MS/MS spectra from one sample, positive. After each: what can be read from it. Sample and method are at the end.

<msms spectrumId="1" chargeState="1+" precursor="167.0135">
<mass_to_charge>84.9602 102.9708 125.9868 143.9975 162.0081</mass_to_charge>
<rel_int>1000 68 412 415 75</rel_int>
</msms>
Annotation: Reads as inorganic or metal-containing ion. Retention 1037 s.

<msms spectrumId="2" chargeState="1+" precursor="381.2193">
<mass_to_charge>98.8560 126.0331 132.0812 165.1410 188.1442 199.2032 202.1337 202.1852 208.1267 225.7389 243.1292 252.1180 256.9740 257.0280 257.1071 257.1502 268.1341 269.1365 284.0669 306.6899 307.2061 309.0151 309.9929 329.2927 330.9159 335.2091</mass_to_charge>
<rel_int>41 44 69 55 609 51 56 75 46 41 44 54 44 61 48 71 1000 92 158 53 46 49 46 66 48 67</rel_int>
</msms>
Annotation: Best ion formula, uncertain: C23H29N2O3+. A better scan would help confirm this. Retention 1010 s.
Annotated peaks: 132.0812 C9H10N+ | 188.1442 C13H18N+ | 268.1341 C17H18NO2+ | 307.2061 C22H27O+ loss of CH2N2O2

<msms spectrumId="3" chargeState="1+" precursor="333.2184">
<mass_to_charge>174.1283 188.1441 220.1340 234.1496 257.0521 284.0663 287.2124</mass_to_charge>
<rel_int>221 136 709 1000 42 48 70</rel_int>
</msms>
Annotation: C19H29N2O3+; most likely C19H28N2O3 as [M+H]+. No structure assigned. Likely class: Carboxylic acids and derivatives. Retention 1052 s.
Annotated peaks: 174.1283 C12H16N+ | 188.1441 C13H18N+ | 220.1340 C13H18NO2+ | 234.1496 C14H20NO2+ loss of C5H9NO | 287.2124 C18H27N2O+ loss of CH2O2

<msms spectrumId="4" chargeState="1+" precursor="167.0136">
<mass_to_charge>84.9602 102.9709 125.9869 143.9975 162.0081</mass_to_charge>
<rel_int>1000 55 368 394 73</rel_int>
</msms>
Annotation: Reads as inorganic or metal-containing ion. Retention 1135 s.

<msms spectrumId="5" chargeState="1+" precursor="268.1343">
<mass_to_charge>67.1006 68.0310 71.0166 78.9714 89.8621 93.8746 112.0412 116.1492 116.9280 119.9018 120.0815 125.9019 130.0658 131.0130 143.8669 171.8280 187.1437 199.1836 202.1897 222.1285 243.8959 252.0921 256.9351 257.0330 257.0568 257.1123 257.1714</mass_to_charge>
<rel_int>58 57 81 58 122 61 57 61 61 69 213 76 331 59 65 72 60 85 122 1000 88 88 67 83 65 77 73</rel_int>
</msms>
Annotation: C17H18NO2+; most likely C17H17NO2 as [M+H]+. No structure assigned. Retention 1082 s.
Annotated peaks: 120.0815 C8H10N+ | 130.0658 C9H8N+ | 222.1285 C16H16N+ loss of CH2O2

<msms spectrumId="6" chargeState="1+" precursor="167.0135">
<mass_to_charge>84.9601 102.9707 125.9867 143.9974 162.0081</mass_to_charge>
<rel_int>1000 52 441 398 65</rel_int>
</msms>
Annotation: Reads as inorganic or metal-containing ion. Retention 973 s.

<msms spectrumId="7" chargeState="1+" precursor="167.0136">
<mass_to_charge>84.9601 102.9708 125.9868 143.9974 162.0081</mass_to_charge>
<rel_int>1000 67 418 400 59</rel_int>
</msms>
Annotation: Reads as inorganic or metal-containing ion. Retention 1264 s.

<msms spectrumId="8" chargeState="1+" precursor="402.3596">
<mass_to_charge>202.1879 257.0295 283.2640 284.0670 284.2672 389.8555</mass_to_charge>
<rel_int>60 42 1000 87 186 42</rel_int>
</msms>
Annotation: Best ion formula, uncertain: C23H48NO4+. A better scan would help confirm this. Retention 1429 s.
Annotated peaks: 283.2640 C18H35O2+

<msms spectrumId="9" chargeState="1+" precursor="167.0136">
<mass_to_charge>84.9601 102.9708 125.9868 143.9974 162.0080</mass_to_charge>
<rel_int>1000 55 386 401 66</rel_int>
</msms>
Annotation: Reads as inorganic or metal-containing ion. Retention 1372 s.

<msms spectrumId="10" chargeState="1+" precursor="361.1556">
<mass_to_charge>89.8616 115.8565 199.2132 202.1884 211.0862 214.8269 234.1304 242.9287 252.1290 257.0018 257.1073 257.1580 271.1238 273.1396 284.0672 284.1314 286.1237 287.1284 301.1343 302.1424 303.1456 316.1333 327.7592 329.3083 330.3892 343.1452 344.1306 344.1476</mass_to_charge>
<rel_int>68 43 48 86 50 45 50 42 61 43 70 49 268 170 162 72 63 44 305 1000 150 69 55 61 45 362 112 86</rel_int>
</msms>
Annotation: Best ion formula, uncertain: C22H21N2O3+. Retention 1109 s.
Annotated peaks: 211.0862 C13H11N2O+ | 257.1073 C18H13N2+ | 271.1238 C19H15N2+ loss of C3H6O3 | 273.1396 C19H17N2+ loss of C3H4O3 | 286.1237 C20H16NO+ loss of C2H5NO2 | 301.1343 C20H17N2O+ loss of C2H4O2 | 302.1424 C20H18N2O+• | 316.1333 C21H18NO2+ loss of CH3NO | 343.1452 C22H19N2O2+ loss of H2O

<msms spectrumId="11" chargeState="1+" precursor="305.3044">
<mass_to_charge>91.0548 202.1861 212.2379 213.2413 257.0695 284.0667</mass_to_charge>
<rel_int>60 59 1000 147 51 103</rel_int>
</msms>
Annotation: Ion formula C21H38N+; adduct and structure open. Likely class: Benzene and substituted derivatives. What was isolated is the M+1 isotope of that ion. Retention 1278 s.

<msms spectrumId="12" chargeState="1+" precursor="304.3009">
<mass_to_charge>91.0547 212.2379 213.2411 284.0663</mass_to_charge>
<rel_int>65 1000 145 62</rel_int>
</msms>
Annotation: Ion formula C21H38N+; adduct and structure open. Likely class: Benzene and substituted derivatives. A better scan would help confirm this. Retention 1276 s.
Annotated peaks: 91.0547 C7H7+ | 212.2379 C14H30N+ loss of C7H8

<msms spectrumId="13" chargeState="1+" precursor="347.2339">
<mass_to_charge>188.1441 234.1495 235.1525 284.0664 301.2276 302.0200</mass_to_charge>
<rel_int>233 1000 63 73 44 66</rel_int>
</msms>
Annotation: Candidate ion formulas, none certain: C20H31N2O3+ (score 0.83, explains 41%). Top candidate: [M+H]+ of C20H30N2O3. If C20H31N2O3+: main product ions: 301.2276 C19H29N2O+, 234.1495 C14H20NO2+, 188.1441 C13H18N+. Retention 1024 s.

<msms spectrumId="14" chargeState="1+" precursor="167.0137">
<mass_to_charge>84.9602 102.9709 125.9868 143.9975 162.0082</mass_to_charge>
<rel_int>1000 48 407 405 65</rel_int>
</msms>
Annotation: Reads as inorganic or metal-containing ion. Retention 1208 s.

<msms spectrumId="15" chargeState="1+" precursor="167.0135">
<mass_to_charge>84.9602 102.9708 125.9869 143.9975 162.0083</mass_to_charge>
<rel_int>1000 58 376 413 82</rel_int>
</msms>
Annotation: Reads as inorganic or metal-containing ion. Retention 1428 s.

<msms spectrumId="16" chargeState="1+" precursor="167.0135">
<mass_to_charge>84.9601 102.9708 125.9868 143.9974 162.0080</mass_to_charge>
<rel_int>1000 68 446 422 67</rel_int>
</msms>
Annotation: Reads as inorganic or metal-containing ion. Retention 1183 s.

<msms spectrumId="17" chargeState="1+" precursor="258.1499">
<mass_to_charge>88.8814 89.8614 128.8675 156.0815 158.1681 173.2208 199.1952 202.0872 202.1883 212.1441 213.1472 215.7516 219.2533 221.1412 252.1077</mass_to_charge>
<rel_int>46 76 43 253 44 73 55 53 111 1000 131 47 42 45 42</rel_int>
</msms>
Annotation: C16H20NO2+; most likely C16H19NO2 as [M+H]+. No structure assigned. Likely class: Carboxylic acids and derivatives. A better scan would help confirm this. Retention 1225 s.
Annotated peaks: 156.0815 C11H10N+ | 202.0872 C12H12NO2+ loss of C4H8 | 212.1441 C15H18N+ loss of CH2O2
Structure candidates for C16H19NO2 [M+H]+, most likely first: 4-methyl-2-(naphthalen-2-ylamino)pentanoic acid, CC(C)CC(Nc1ccc2ccccc2c1)C(=O)O: 0.14 | not listed: 0.86

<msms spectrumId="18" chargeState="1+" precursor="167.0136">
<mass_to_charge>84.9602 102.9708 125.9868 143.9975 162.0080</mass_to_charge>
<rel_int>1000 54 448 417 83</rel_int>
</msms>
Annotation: Reads as inorganic or metal-containing ion. Retention 1004 s.

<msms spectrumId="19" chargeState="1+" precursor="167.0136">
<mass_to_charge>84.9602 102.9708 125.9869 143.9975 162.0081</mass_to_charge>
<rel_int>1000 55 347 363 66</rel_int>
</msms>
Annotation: Reads as inorganic or metal-containing ion. Retention 1314 s.

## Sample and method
Organism listed for the study: Actinobacteria
Title: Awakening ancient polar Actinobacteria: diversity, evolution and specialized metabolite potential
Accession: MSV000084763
